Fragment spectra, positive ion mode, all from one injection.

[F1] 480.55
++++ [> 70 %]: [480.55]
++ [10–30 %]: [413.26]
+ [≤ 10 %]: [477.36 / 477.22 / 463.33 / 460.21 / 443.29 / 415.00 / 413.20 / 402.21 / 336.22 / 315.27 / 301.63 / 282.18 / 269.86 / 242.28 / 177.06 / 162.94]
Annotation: Tentative composition C33H70N+. A better scan would help confirm this. tR 624 s.

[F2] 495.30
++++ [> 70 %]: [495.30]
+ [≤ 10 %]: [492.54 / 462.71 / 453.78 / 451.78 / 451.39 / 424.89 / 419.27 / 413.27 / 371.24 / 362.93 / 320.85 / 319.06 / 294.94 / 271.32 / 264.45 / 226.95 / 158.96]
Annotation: Composition C29H45NaO3P+; not identified further. Another ion of the same compound would help confirm this. tR 608 s.

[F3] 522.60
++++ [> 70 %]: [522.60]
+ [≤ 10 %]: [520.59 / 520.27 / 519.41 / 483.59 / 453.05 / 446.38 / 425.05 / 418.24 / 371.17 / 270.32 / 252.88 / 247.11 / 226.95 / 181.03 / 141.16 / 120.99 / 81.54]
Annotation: Tentative composition C36H76N+. A better scan would help confirm this. tR 583 s.

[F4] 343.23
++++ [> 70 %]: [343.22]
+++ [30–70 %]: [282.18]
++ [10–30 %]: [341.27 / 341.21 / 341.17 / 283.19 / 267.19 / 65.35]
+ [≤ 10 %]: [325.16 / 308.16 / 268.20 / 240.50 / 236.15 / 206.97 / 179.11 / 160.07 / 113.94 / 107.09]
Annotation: Tentative composition C22H31O3+. A better scan would help confirm this. tR 446 s.

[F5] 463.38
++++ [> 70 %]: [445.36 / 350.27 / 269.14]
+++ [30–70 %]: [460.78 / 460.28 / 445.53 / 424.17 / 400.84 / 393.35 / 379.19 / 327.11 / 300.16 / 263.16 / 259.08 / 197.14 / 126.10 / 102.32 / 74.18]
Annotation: Tentative composition C29H51O4+. A better scan would help confirm this. tR 557 s.

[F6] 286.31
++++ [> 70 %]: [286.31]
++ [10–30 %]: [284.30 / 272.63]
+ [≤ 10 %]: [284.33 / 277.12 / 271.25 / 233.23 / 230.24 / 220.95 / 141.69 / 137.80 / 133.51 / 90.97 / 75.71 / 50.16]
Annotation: Tentative composition C18H40NO+. A better scan would help confirm this. tR 570 s.

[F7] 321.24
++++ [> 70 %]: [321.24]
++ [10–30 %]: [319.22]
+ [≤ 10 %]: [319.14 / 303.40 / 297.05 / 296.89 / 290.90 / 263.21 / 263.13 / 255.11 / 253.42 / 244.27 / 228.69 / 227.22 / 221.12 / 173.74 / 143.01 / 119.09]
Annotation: Composition C20H33O3+; not identified further. A better scan would help confirm this. tR 435 s.

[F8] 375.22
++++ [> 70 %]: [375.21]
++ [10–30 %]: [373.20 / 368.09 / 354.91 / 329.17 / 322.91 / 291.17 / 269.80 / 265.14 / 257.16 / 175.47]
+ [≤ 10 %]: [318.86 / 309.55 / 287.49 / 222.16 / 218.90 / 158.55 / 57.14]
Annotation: Tentative composition C20H32NaO5+. A better scan would help confirm this. tR 324 s.

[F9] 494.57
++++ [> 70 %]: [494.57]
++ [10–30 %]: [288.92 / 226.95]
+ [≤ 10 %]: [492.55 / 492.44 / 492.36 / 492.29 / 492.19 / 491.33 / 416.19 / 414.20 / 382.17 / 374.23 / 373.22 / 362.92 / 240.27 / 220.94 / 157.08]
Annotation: Tentative composition C34H72N+. A better scan would help confirm this. tR 563 s.

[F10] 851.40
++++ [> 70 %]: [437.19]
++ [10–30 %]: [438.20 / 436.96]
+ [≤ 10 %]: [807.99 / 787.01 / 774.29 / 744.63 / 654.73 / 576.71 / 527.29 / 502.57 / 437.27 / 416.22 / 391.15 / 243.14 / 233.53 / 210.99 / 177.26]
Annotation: Tentative composition C48H60NaO12+. A better scan would help confirm this. (p = 0.74). tR 238 s.
Ranked candidates for C24H30O6 [2M+Na]+: Eplerenone, COC(=O)C1CC2=CC(=O)CCC2(C)C23OC2CC2(C)C(CCC24CCC(=O)O4)C13 (0.30); none of these (0.70)

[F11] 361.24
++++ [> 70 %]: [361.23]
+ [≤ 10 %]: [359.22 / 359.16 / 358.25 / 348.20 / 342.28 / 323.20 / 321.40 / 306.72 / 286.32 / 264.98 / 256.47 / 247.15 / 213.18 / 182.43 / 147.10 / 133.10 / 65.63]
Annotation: Tentative composition C22H33O4+. Another ion of the same compound would help confirm this. tR 417 s.

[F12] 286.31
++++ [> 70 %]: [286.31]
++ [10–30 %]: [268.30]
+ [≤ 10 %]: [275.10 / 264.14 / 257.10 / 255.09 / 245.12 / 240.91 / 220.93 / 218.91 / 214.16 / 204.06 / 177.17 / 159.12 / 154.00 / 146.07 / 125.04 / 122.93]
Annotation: Tentative composition C18H40NO+. A better scan would help confirm this. tR 507 s.

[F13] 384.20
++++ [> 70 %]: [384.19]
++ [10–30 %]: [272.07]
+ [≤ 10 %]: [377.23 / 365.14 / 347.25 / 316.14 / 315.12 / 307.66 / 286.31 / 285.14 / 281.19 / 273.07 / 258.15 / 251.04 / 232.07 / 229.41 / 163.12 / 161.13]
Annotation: Tentative composition C24H27NNaO2+. A better scan would help confirm this. tR 497 s.

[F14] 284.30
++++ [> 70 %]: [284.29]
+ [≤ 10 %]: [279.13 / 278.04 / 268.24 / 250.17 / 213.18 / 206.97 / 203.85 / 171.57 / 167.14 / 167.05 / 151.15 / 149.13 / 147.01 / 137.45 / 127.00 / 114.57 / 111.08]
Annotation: Tentative composition C18H38NO+. A better scan would help confirm this. tR 541 s.

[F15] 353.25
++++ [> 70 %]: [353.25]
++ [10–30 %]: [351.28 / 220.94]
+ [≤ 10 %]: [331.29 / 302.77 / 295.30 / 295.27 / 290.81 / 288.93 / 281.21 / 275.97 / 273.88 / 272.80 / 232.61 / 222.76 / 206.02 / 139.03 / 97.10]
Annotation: Tentative composition C22H34NaO2+. Another ion of the same compound would help confirm this. tR 565 s.

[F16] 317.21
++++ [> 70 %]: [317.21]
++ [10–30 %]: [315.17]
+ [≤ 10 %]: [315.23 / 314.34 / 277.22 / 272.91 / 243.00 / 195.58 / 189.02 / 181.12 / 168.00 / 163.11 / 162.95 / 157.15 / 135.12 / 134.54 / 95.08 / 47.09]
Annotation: Tentative composition C20H29O3+. The call may need more than this one scan. tR 415 s.

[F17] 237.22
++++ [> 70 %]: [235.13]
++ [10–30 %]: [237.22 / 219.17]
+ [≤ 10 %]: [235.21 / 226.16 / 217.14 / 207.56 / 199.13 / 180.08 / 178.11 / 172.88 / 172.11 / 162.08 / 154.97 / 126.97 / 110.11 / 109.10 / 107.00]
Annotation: Tentative composition C16H29O+. May be an in-source fragment. tR 605 s.

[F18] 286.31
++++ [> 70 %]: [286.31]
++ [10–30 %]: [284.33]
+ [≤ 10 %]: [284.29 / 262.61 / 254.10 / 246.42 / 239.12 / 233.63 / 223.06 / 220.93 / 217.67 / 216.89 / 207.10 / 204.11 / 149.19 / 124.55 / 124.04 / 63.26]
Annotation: Tentative composition C18H40NO+. A better scan would help confirm this. tR 443 s.

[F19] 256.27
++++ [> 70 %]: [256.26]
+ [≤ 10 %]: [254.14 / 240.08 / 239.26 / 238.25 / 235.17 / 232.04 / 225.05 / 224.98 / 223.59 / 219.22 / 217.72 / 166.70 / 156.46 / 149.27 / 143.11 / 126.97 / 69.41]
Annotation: Tentative composition C16H34NO+. May be an in-source fragment. tR 574 s.

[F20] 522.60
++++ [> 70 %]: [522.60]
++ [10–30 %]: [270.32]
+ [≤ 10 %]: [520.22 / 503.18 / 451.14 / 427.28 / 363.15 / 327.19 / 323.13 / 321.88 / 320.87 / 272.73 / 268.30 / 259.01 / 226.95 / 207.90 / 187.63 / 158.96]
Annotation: Tentative composition C36H76N+. A better scan would help confirm this. tR 552 s.

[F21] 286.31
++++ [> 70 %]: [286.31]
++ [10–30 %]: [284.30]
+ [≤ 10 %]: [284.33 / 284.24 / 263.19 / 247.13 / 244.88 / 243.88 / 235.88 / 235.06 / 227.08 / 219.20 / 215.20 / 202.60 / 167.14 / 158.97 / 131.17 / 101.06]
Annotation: Tentative composition C18H40NO+. A better scan would help confirm this. tR 592 s.

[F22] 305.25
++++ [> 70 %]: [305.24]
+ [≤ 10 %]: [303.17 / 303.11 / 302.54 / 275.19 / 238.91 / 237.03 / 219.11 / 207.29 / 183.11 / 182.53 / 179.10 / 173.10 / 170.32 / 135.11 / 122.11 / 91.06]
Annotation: Composition C18H34NaO2+; not identified further. Another ion of the same compound would help confirm this. tR 601 s.

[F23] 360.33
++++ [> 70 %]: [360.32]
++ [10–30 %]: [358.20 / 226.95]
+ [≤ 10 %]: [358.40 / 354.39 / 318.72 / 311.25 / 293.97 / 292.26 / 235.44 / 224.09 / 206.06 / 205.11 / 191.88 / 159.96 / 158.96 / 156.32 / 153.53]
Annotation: Tentative composition C22H43NNaO+. Another ion of the same compound would help confirm this. tR 610 s.

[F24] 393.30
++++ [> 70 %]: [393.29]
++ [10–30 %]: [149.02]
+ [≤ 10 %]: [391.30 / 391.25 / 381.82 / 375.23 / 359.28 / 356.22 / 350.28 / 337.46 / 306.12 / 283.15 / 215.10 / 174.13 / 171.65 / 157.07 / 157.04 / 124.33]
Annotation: Tentative composition C22H42NaO4+. A better scan would help confirm this. tR 605 s.

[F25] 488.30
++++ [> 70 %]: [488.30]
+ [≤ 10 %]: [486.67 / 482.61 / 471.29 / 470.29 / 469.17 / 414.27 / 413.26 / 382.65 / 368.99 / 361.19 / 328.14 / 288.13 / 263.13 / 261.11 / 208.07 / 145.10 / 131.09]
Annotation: Composition C26H43NNaO6+; not identified further. A better scan would help confirm this. tR 185 s.

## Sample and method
Organism: Cyanobacteria
MS platform: maXis
Preparation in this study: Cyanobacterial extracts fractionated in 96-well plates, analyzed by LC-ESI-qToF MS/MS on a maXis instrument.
This injection: method: LC-ESI-qToF MS/MS, maXis
Dataset: Cyanobacteria
